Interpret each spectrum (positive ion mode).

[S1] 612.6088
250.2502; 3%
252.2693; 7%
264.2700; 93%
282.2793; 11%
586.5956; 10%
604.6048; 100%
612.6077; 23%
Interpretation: Composition C42H78NO+; not identified further. Another ion of the same compound would help confirm this. (p = 0.98). Retention 8.5 min.
Peaks:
  612.6077 C42H78NO+ (precursor)
  586.5956 C40H76NO+ loss of C2H2
  282.2793 C18H36NO+
  264.2700 C18H34N+
  252.2693 C17H34N+

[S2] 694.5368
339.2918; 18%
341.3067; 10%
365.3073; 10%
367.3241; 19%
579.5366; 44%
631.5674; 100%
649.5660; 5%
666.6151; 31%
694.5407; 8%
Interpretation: Likely inorganic or metal-containing ion. (p = 0.80). Retention 8.5 min.

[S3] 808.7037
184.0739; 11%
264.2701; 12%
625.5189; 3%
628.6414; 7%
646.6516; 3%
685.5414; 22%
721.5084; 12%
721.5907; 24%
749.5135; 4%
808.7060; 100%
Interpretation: Losses from the precursor: C6H10O5 to 646.6516, C6H12O6 to 628.6414. Retention 8.5 min.

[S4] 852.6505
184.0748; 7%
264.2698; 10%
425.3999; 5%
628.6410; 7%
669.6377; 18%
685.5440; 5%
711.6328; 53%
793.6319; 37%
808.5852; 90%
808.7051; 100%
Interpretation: Ion formula probably C49H91NO8P+. (p = 0.80). Retention 8.5 min.
Peaks:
  808.5852 C46H83NO8P+ loss of C3H8
  711.6328 C47H83O4+
  669.6377 C42H85O5+
  628.6410 C43H82NO+
  425.3999 C27H53O3+
  264.2698 C18H34N+
  184.0748 C5H15NO4P+

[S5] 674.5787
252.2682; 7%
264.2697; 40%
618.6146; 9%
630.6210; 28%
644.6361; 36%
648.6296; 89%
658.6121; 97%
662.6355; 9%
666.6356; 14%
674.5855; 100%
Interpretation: Likely inorganic or metal-containing ion. (p = 0.80). Retention 8.7 min.

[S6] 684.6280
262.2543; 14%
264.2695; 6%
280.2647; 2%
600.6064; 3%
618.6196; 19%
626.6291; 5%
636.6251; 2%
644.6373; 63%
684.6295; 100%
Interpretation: Tentatively the lipid Cer 43:2;O2 (C43H83NO3, [M+Na]+). Another ion of the same compound would help confirm this. (p = 0.56). Retention 8.7 min.
Peaks:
  684.6295 C43H83NNaO3+ (precursor)
  644.6373 C43H82NO2+ loss of HNaO
  264.2695 C18H34N+
  262.2543 C18H32N+

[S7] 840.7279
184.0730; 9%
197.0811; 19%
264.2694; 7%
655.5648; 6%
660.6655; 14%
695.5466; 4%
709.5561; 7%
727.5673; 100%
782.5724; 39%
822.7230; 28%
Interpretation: Ion formula probably C50H98NO8+. Retention 8.8 min.

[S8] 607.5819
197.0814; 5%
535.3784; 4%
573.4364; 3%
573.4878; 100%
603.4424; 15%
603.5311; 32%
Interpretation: Ion formula probably C43H75O+. Retention 8.8 min.

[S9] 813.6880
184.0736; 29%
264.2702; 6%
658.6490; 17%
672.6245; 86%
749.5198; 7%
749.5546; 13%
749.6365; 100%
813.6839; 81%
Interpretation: Tentatively the lipid SM 42:2;O2 (C47H93N2O6P, [M+H]+). A better scan would help confirm this. (p = 0.67). Retention 8.9 min.
Peaks:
  813.6839 C47H94N2O6P+ (precursor)
  749.6365 C45H86N2O4P+ loss of C2H8O2
  658.6490 C44H84NO2+
  264.2702 C18H34N+
  184.0736 C5H15NO4P+

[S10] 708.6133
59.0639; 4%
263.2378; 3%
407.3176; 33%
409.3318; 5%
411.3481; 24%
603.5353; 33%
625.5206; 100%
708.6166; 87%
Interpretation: Composition C43H82NO6+; not identified further. A better scan would help confirm this. Retention 9.0 min.

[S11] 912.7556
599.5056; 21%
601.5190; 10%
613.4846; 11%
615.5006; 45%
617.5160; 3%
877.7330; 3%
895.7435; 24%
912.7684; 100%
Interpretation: Ion formula probably C57H100NO7+. Retention 9.1 min.

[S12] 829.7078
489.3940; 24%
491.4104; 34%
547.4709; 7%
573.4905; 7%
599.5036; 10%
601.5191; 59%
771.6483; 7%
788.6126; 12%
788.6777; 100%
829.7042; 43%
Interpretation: Ion formula probably C51H93N2O6+. Another ion of the same compound would help confirm this. (p = 0.70). Retention 9.4 min.
Peaks:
  829.7042 C51H93N2O6+ (precursor)
  788.6777 C49H90NO6+ loss of C2H3N
  771.6483 C49H87O6+ loss of C2H6N2
  573.4905 C37H65O4+
  491.4104 C31H55O4+
  489.3940 C31H53O4+

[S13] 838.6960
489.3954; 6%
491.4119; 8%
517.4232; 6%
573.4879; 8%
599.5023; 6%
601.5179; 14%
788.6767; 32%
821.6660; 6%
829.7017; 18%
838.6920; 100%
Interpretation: Composition C53H92NO6+; not identified further. A better scan would help confirm this. (p = 0.95). Retention 9.4 min.
Peaks:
  838.6920 C53H92NO6+ (precursor)
  821.6660 C53H89O6+ loss of NH3
  788.6767 C49H90NO6+ loss of C4H2
  601.5179 C39H69O4+
  599.5023 C39H67O4+
  573.4879 C37H65O4+
  491.4119 C31H55O4+
  489.3954 C31H53O4+

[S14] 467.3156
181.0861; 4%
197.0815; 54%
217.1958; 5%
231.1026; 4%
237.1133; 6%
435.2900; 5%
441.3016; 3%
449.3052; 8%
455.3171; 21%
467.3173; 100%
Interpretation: Ion formula probably C30H43O4+. This spectrum alone may not be enough to confirm it. (p = 0.55). Retention 9.4 min.
Peaks:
  467.3173 C30H43O4+ (precursor)
  449.3052 C30H41O3+ loss of H2O
  441.3016 C28H41O4+ loss of C2H2
  435.2900 C29H39O3+ loss of CH4O
  237.1133 C13H17O4+
  231.1026 C14H15O3+
  217.1958 C16H25+
  197.0815 C10H13O4+
  181.0861 C10H13O3+

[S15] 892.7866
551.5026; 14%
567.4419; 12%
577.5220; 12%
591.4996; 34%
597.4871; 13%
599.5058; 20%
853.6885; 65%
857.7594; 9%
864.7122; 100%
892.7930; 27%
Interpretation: Ion formula probably C55H104NO7+. The selected precursor is its M+2 isotope peak. Retention 9.4 min.

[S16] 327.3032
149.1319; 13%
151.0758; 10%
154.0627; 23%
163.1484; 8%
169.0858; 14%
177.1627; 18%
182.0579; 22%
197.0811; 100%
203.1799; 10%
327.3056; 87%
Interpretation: Ion formula probably C24H39+. A better scan would help confirm this. Some main peaks are unassigned, so the spectrum may be mixed. Retention 9.5 min.

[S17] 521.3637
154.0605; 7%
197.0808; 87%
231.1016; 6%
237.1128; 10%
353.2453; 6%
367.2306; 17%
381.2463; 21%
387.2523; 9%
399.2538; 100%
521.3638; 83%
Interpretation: Ion formula probably C34H49O4+. (p = 0.66). Retention 9.5 min.
Peaks:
  521.3638 C34H49O4+ (precursor)
  399.2538 C25H35O4+
  387.2523 C24H35O4+
  237.1128 C13H17O4+
  231.1016 C14H15O3+
  197.0808 C10H13O4+

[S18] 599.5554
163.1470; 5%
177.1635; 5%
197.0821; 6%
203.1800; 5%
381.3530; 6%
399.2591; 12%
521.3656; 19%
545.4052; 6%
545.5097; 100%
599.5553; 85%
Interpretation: Candidate ion formulas, none certain: C44H71+, score 0.71. The first would be C44H70 as [M+H]+. If C44H71+: peaks explained: 545.5097 C40H65+, 381.3530 C28H45+, 203.1800 C15H23+, 177.1635 C13H21+. Retention 9.5 min.

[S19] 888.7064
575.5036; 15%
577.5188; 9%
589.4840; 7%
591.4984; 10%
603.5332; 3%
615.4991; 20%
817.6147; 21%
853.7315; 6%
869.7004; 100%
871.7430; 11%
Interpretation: Composition C57H94NO6+; not identified further. A better scan would help confirm this. Retention 9.5 min.

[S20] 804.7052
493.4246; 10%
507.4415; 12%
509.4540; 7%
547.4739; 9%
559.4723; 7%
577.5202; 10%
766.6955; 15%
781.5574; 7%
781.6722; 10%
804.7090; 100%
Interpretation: Ion formula probably C50H94NO6+. (p = 0.89). Retention 9.8 min.
Peaks:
  804.7090 C50H94NO6+ (precursor)
  766.6955 C47H92NO6+ loss of C3H2
  577.5202 C37H69O4+
  559.4723 C36H63O4+
  547.4739 C35H63O4+
  507.4415 C32H59O4+
  493.4246 C31H57O4+

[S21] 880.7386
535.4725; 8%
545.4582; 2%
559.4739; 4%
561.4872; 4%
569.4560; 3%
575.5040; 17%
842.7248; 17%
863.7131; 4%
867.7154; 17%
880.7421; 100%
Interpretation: Composition C56H98NO6+; not identified further. (p = 0.90). Retention 9.8 min.
Peaks:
  880.7421 C56H98NO6+ (precursor)
  863.7131 C56H95O6+ loss of NH3
  842.7248 C53H96NO6+ loss of C3H2
  575.5040 C37H67O4+
  569.4560 C37H61O4+
  561.4872 C36H65O4+
  559.4739 C36H63O4+
  545.4582 C35H61O4+
  535.4725 C34H63O4+

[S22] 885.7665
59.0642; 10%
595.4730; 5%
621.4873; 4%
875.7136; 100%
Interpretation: Composition C55H101N2O6+; not identified further. Another ion of the same compound would help confirm this. Retention 9.9 min.

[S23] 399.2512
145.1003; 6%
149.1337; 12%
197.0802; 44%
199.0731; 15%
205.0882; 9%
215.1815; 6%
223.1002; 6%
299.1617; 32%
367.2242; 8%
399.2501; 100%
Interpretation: Ion formula probably C18H40O7P+. Retention 9.9 min.

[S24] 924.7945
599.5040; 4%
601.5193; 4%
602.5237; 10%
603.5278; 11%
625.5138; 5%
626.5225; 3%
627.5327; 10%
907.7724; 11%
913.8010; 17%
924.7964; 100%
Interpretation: Composition C59H104NO6+; not identified further. The selected precursor is its M+2 isotope peak. Retention 10.2 min.

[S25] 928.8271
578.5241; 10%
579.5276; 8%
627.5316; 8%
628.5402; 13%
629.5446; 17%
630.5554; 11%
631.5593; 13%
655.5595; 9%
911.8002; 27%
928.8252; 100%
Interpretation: Composition C59H108NO6+; not identified further. The selected precursor is its M+2 isotope peak. Retention 10.5 min.

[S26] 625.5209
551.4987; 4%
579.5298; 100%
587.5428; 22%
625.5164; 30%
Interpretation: Likely inorganic or metal-containing ion. (p = 0.65). Retention 10.5 min.

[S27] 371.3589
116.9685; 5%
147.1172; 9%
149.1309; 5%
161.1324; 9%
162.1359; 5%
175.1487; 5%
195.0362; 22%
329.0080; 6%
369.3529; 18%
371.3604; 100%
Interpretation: Ion formula probably C27H45+. The selected precursor is its M+2 isotope peak. Retention 10.9 min.

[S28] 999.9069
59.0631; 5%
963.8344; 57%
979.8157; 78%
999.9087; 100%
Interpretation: Ion formula probably C63H119N2O6+. Another ion of the same compound would help confirm this. Some main peaks are unassigned, so the spectrum may be mixed. Retention 11.1 min.

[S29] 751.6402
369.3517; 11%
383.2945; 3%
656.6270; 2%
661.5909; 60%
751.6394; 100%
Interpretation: Tentatively the lipid CE 24:4 (C51H84O2, [M+Na]+). Another ion of the same compound would help confirm this. (p = 0.62). Retention 11.1 min.

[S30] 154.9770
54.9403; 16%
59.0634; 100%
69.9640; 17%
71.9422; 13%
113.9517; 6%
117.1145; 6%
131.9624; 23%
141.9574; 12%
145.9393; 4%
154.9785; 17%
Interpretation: Likely inorganic or metal-containing ion. (p = 0.80). Retention 13.2 min.

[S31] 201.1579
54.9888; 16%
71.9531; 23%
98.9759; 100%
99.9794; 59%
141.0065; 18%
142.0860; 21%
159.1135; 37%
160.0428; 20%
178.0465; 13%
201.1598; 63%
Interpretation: Unassigned. Retention 13.4 min.

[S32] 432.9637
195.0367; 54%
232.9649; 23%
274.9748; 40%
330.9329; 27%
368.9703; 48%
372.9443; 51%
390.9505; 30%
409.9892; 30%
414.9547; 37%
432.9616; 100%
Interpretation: Likely inorganic or metal-containing ion. (p = 0.65). Retention 13.5 min.

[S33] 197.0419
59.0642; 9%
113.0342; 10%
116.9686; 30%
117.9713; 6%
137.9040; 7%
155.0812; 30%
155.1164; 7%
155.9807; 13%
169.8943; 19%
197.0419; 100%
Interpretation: Likely inorganic or metal-containing ion. (p = 0.80). Retention 13.8 min.

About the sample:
Source: Rattus norvegicus
Study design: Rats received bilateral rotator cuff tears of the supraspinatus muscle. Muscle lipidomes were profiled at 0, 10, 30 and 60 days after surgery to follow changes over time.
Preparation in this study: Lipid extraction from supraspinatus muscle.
Sample: setting: right shoulder; time: 10 days after surgery; material: supraspinatus muscle; health: rotator cuff tear
Data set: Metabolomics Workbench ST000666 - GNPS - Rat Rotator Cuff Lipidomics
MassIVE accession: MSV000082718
